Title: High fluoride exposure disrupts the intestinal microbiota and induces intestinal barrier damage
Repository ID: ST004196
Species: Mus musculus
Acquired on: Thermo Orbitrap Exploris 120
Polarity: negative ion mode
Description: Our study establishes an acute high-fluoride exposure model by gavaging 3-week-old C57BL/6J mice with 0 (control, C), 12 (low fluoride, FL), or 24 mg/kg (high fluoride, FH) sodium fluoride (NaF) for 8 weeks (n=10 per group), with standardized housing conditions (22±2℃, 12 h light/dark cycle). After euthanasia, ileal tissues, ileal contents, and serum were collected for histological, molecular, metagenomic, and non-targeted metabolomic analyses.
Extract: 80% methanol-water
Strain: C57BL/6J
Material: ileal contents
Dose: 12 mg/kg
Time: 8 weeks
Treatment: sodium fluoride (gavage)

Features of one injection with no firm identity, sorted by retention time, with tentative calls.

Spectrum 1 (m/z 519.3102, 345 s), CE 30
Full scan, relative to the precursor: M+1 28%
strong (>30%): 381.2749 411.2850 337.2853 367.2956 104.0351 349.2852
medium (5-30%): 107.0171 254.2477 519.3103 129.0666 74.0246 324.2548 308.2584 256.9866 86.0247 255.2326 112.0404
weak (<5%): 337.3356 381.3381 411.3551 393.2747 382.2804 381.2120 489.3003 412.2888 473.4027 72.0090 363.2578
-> Ranked ion formulas (unconfirmed): C25H47N2O7S- (90% of fragment height). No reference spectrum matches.

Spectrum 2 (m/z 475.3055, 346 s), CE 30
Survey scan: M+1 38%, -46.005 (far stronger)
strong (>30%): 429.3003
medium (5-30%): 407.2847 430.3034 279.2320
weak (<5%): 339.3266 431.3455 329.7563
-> Mass differences fit CH2O2 to 429.3003. Ranked ion formulas (unconfirmed): C28H43O6- (45% of fragment height). Under C28H43O6-: main product ions: 429.3003 C27H41O4-, 279.2320 C18H31O2-. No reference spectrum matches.

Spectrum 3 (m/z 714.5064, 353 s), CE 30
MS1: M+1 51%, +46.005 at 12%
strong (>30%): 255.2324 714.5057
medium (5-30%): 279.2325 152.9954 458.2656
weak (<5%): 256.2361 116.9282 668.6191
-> C39H73NO8P-; most likely C39H74NO8P as [M-H]-. No structure assigned. Class: Glycerophospholipids.
Structure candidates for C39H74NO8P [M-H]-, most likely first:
LNAPE 16:0/N-18:2, CCCCCC=CCC=CCCCCCCCC(=O)NCCOP(=O)(O)OCC(O)COC(=O)CCCCCCCCCCCCCCC (17%)
CCCC=CCC=CCCCCCCCC(=O)NCCOP(=O)(O)OCC(O)COC(=O)CCCCCCCCCCCCCCCCC (4%)
CCCCC=CCC=CCCCCCCCC(=O)NCCOP(=O)(O)OCC(O)COC(=O)CCCCCCCCCCCCCCCC (4%)
CCCCCCC=CCC=CCCCCCCCC(=O)NCCOP(=O)(O)OCC(O)COC(=O)CCCCCCCCCCCCCC (4%)
none of these (71%)
Peak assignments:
714.5057: precursor
458.2656: C23H41NO6P-
279.2325: C18H31O2-
255.2324: C16H31O2-
152.9954: C3H6O5P-

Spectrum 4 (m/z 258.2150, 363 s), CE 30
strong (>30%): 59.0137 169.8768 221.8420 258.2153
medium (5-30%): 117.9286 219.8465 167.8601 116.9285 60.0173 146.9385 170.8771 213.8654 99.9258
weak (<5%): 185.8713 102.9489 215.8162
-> Ion formula C15H29O3-; adduct and structure open. What was isolated is the M+1 isotope of that ion. The spectrum may be mixed.

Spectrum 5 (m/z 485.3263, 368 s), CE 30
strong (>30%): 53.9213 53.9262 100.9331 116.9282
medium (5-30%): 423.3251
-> Ion formula probably C30H45O5-. The spectrum may be mixed.

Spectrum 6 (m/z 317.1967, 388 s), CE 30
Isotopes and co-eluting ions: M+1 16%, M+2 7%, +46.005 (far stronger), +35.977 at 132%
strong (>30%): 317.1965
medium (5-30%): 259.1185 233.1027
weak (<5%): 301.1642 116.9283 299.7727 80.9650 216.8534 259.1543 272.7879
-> Ranked ion formulas (unconfirmed): C16H29O6- (67% of fragment height). The first would be C16H30O6 as [M-H]-. Under C16H29O6-: fragment formulas: 301.1642 C15H25O6-, 259.1185 C12H19O6-, 233.1027 C10H17O6-. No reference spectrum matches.

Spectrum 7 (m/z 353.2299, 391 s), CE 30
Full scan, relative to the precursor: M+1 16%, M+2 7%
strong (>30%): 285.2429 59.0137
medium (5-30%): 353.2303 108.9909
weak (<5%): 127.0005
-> Ion formula probably C18H34NaO5-. Another ion of the same compound would help confirm this.
Peak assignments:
353.2303: precursor
285.2429: C17H33O3- loss of CHNaO2
108.9909: C3H2NaO3-
59.0137: C2H3O2-

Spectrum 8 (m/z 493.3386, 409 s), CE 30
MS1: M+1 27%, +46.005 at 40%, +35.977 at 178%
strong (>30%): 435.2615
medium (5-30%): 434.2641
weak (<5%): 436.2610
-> Mass differences fit C3H9N to 434.2641. Ranked ion formulas (unconfirmed): C26H45N4O5- (71% of fragment height). The first would be C26H46N4O5 as [M-H]-. Under C26H45N4O5-: fragment formulas: 435.2615 C22H35N4O5-, 434.2641 C23H36N3O5-. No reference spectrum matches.
